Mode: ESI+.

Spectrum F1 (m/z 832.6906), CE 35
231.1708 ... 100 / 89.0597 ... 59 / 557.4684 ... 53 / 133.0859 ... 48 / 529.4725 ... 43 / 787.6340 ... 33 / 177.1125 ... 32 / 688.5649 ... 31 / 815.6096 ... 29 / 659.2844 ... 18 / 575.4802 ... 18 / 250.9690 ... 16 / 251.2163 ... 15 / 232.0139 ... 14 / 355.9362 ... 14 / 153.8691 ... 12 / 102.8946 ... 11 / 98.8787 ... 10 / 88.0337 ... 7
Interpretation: Small ions: 89.0597 C4H9O2+. Formula: undetermined. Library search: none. The spectrum may be mixed. Retention 6.4 min.

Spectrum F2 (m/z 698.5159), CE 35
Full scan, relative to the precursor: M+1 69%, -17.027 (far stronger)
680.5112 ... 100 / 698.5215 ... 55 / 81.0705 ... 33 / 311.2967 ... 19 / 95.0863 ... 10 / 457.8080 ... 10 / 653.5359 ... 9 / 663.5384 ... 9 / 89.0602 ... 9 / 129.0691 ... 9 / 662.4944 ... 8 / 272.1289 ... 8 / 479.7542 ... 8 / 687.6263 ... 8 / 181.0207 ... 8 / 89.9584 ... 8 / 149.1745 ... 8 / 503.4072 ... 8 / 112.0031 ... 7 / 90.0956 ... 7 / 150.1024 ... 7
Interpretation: Small ions: 150.1024 C8H12N3+, 112.0031 C4H2NO3+, 89.0602 C4H9O2+, 81.0705 C6H9+. Formula: undetermined. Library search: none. Retention 6.4 min.

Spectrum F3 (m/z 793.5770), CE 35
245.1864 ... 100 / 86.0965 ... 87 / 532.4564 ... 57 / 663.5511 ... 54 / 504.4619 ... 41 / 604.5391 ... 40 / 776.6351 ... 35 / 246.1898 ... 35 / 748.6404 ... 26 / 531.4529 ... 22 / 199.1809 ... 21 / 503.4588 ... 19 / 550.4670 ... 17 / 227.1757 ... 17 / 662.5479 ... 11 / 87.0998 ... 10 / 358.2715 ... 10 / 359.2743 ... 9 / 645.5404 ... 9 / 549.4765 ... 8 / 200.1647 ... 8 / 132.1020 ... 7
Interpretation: Small ions: 132.1020 C6H14NO2+, 86.0965 C5H12N+. Formula: undetermined. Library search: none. The spectrum may be mixed. Retention 6.6 min.

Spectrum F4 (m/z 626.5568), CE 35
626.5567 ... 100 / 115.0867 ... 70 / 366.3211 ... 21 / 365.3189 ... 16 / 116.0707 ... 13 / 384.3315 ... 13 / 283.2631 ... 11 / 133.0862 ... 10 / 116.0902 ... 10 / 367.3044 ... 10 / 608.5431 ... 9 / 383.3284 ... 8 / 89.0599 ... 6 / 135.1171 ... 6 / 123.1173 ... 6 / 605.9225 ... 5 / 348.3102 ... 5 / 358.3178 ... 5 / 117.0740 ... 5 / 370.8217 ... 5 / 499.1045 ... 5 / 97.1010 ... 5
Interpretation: Tentatively 5-amino-2-(9-dodecanoyloxyicosanoylamino)pentanoic acid, CCCCCCCCCCCC(=O)OC(CCCCCCCCCCC)CCCCCCCC(=O)NC(CCCN)C(=O)O or a related isomer (C37H72N2O5, [M+H]+). Class: Carboxylic acids and derivatives. The selected precursor is its M+1 isotope peak. Retention 6.6 min.

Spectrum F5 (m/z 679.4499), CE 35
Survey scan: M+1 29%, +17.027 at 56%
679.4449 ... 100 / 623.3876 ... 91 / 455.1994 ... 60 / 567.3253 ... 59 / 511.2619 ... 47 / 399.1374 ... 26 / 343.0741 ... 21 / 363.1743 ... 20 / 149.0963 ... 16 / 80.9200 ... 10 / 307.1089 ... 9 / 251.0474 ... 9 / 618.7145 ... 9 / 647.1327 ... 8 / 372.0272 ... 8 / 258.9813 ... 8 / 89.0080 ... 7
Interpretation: Losses from the precursor: C4H8 to 623.3876. Small ions: 149.0963 C10H13O+. Formula: undetermined. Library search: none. Retention 6.6 min.

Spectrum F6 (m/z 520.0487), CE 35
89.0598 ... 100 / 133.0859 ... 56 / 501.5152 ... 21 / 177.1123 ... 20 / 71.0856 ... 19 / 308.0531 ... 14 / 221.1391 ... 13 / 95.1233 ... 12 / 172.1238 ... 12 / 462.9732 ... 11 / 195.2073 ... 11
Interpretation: Small ions: 89.0598 C4H9O2+, 71.0856 C5H11+. Formula: undetermined. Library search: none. Retention 6.6 min.

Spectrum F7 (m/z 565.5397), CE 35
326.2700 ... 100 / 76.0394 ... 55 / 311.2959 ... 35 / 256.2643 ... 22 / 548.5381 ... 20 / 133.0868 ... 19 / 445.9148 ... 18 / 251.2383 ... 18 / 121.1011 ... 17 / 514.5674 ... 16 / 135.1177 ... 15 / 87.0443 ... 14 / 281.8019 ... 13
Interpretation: Best ion formula, uncertain: C36H70NO3+. The selected precursor is its M+1 isotope peak. Retention 6.6 min.

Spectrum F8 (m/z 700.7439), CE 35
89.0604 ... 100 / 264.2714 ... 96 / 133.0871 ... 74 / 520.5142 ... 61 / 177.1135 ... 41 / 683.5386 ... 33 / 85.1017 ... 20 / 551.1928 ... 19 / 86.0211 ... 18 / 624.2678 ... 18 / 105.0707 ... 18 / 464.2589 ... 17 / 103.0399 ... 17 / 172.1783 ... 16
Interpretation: Small ions: 89.0604 C4H9O2+, 85.1017 C6H13+. Formula: undetermined. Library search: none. Retention 6.7 min.

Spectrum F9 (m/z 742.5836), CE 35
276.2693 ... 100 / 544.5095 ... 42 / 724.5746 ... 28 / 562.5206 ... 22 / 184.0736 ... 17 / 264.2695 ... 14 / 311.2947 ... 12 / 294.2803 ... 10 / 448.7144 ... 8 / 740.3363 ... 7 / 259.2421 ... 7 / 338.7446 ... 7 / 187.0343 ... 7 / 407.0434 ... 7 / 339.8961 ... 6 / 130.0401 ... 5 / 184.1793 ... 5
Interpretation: Likely formula C42H79NO9 ([M+H]+, ion C42H80NO9+). Retention 6.7 min.
Assigned peaks: m/z 184.0736 C9H12O4+•; m/z 259.2421 C19H31+; m/z 264.2695 C18H34N+; m/z 276.2693 C19H34N+; m/z 294.2803 C19H36NO+; m/z 311.2947 C20H39O2+; m/z 544.5095 C36H66NO2+; m/z 562.5206 C36H68NO3+; m/z 724.5746 C42H78NO8+ (H2O lost)

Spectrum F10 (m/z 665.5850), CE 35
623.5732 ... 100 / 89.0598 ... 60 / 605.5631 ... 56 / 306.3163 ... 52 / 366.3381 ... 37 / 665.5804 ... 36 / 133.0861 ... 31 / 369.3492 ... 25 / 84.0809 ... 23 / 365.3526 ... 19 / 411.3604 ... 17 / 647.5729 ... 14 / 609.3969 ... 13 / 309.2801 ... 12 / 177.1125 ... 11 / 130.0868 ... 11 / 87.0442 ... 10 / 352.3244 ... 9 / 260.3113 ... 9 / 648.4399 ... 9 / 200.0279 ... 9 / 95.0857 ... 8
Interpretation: Losses from the precursor: C2H2O to 623.5732, C2H4O2 to 605.5631. Small ions: 130.0868 C6H12NO2+, 95.0857 C7H11+, 89.0598 C4H9O2+, 87.0442 C4H7O2+, 84.0809 C5H10N+. Formula: undetermined. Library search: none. The spectrum may be mixed. Retention 6.8 min.

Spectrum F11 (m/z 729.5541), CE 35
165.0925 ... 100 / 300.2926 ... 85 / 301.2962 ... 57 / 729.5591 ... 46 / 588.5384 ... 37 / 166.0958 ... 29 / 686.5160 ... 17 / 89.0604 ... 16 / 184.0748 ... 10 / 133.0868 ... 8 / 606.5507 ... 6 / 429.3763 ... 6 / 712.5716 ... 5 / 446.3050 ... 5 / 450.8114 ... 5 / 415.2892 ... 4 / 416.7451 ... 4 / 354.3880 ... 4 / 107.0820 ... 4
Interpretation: The ion is C38H79N2NaO7P+. Another ion of the same compound would help confirm this. The spectrum may be mixed. Retention 6.9 min.

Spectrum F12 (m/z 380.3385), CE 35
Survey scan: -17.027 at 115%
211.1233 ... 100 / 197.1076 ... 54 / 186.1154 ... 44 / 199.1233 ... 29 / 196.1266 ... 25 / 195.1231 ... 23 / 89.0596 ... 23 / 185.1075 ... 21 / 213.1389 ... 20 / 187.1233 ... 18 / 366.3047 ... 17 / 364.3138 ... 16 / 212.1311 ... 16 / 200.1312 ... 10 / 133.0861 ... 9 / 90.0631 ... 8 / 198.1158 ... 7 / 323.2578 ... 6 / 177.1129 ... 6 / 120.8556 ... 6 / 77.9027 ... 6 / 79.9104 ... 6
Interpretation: Small ions: 89.0596 C4H9O2+. Formula: undetermined. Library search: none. Retention 7.0 min.

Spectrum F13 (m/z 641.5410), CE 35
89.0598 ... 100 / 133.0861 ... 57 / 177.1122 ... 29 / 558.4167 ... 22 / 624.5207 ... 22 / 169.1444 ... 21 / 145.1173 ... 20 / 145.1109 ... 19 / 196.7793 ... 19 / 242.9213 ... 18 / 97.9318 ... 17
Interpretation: Small ions: 169.1444 C8H17N4+, 89.0598 C4H9O2+. Formula: undetermined. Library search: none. Retention 7.1 min.

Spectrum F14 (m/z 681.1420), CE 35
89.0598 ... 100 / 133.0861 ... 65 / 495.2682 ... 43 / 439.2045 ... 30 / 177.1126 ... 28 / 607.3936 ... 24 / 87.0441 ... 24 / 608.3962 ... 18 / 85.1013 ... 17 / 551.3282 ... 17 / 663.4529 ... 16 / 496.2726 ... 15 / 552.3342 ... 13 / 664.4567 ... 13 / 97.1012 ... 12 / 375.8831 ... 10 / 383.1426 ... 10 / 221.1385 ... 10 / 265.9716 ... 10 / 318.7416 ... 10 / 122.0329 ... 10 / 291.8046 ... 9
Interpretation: Small ions: 97.1012 C7H13+, 89.0598 C4H9O2+, 87.0441 C4H7O2+, 85.1013 C6H13+. Formula: undetermined. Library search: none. The spectrum may be mixed. Retention 7.1 min.

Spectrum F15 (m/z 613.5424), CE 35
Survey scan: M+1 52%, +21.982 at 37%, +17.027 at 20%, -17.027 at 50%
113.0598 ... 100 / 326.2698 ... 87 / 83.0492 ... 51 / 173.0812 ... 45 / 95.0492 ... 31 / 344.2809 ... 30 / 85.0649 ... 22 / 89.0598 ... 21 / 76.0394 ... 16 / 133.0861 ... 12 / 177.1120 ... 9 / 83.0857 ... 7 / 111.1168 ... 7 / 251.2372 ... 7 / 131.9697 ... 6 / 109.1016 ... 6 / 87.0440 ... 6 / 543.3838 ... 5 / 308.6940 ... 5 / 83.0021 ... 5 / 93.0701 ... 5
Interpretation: Likely formula C37H72O6 ([M+H]+, ion C37H73O6+). A better scan would help confirm this. Retention 7.2 min.
Assigned peaks: m/z 83.0492 C5H7O+; m/z 83.0857 C6H11+; m/z 85.0649 C5H9O+; m/z 87.0440 C4H7O2+; m/z 93.0701 C7H9+; m/z 95.0492 C6H7O+; m/z 109.1016 C8H13+; m/z 111.1168 C8H15+; m/z 113.0598 C6H9O2+; m/z 173.0812 C8H13O4+; m/z 251.2372 C17H31O+

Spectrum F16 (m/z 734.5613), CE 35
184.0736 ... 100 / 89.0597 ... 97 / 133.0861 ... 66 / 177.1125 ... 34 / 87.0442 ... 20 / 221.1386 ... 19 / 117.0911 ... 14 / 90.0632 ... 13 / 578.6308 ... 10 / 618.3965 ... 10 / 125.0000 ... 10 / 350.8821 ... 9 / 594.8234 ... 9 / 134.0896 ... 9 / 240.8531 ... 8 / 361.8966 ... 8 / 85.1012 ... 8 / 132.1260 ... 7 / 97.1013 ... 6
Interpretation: Small ions: 117.0911 C6H13O2+, 97.1013 C7H13+, 89.0597 C4H9O2+, 87.0442 C4H7O2+, 85.1012 C6H13+. Formula: undetermined. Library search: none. The spectrum may be mixed. Retention 7.2 min.

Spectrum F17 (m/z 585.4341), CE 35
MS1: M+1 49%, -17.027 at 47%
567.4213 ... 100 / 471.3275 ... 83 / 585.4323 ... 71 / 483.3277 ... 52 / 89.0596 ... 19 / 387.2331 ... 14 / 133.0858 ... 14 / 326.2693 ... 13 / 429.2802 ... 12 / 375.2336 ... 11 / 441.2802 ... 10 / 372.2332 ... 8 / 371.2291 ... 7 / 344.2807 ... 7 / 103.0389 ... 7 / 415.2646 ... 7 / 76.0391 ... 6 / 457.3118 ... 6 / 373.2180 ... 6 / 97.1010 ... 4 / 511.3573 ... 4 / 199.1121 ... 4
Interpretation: Losses from the precursor: H2O to 567.4213. Small ions: 103.0389 C4H7O3+, 89.0596 C4H9O2+, 76.0391 C2H6NO2+. Formula candidates: C28H61N2O10+ (81% of fragment height). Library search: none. Retention 7.2 min.

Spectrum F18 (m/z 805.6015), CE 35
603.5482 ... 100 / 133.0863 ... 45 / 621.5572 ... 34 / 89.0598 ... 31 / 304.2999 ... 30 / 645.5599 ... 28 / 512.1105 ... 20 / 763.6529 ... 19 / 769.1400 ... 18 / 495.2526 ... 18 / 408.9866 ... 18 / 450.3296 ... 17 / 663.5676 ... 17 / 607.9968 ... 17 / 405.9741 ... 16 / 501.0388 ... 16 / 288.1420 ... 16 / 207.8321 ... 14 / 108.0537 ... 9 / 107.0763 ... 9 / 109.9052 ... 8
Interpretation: Small ions: 89.0598 C4H9O2+. Formula: undetermined. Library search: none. Retention 7.3 min.

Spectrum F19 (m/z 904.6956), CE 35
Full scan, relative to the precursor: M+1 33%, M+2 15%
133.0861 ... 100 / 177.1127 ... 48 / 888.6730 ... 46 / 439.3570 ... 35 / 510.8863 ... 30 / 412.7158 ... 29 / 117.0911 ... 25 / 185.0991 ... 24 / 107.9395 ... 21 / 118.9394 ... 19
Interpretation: Small ions: 117.0911 C6H13O2+. Formula: undetermined. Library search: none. Retention 7.5 min.

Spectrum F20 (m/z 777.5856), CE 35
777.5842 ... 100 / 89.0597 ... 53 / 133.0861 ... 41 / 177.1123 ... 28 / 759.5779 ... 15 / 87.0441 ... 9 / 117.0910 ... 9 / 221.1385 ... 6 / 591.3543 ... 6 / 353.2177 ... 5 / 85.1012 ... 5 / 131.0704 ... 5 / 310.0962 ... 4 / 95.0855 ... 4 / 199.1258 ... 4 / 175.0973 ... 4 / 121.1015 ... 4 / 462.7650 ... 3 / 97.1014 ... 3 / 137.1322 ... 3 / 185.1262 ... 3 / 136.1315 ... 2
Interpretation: Small ions: 137.1322 C10H17+, 131.0704 C6H11O3+, 121.1015 C9H13+, 117.0910 C6H13O2+, 97.1014 C7H13+, 95.0855 C7H11+, 89.0597 C4H9O2+, 87.0441 C4H7O2+, 85.1012 C6H13+. Formula: undetermined. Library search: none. The spectrum may be mixed. Retention 7.5 min.

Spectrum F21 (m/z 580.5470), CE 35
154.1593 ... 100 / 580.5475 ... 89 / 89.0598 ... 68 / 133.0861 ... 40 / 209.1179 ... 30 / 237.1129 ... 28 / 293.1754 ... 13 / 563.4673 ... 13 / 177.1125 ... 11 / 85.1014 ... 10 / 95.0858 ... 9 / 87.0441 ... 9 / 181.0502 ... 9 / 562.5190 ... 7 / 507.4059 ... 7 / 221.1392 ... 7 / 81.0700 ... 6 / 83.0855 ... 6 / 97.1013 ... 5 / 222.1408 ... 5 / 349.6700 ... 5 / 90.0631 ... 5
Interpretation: Small ions: 154.1593 C10H20N+, 97.1013 C7H13+, 95.0858 C7H11+, 89.0598 C4H9O2+, 87.0441 C4H7O2+, 85.1014 C6H13+, 83.0855 C6H11+, 81.0700 C6H9+. Formula: undetermined. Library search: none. The spectrum may be mixed. Retention 7.6 min.

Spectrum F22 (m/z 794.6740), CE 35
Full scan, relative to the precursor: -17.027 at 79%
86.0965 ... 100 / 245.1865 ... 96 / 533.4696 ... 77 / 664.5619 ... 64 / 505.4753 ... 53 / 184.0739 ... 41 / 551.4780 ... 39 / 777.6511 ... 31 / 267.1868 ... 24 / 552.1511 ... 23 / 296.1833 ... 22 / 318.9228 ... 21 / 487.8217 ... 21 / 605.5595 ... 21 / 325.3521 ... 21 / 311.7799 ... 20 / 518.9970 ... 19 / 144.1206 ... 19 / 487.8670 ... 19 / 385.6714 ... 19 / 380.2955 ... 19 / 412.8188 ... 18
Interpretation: Small ions: 86.0965 C5H12N+. Formula: undetermined. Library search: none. Retention 7.6 min.

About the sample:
Organism: Homo sapiens
Instrument: Obitrap ID-X Tribrid
Material: tibial bone
Method: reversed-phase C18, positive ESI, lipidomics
Clinical group: deceased body donor
Time: 219 days post-mortem
Decomposition stage: Skeletonised
Study: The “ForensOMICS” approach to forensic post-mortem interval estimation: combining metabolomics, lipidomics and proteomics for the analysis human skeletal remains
